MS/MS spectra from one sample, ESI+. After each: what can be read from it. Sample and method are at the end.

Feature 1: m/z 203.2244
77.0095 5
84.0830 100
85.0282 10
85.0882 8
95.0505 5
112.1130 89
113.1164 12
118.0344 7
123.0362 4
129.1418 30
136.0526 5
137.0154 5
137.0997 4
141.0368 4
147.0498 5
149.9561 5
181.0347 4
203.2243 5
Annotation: The ion is C10H27N4+. A better scan would help confirm this. Much of the strong signal is not assigned to this ion. Retention 135 s.

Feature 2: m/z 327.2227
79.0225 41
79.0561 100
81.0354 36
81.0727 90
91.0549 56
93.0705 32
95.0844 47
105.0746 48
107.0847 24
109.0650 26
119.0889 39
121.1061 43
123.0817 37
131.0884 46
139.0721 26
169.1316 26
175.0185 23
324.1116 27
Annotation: Small ions: 123.0817 C8H11O+, 93.0705 C7H9+, 91.0549 C7H7+. Possible markers: 91.0549 (benzyl or tropylium). Retention 162 s.

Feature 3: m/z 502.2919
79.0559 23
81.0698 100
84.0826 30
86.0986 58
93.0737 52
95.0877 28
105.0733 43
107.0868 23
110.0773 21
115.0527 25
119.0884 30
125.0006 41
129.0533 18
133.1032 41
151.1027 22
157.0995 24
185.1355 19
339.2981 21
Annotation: [M+H]+ of C25H44NO7P; probably GP-NAE 20:4, CCCCCC=CCC=CCC=CCC=CCCCC(=O)NCCOP(=O)(O)OCC(O)CO or a near isomer. Retention 240 s.

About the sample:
Sample origin: Mus musculus
MS platform: maXis
Preparation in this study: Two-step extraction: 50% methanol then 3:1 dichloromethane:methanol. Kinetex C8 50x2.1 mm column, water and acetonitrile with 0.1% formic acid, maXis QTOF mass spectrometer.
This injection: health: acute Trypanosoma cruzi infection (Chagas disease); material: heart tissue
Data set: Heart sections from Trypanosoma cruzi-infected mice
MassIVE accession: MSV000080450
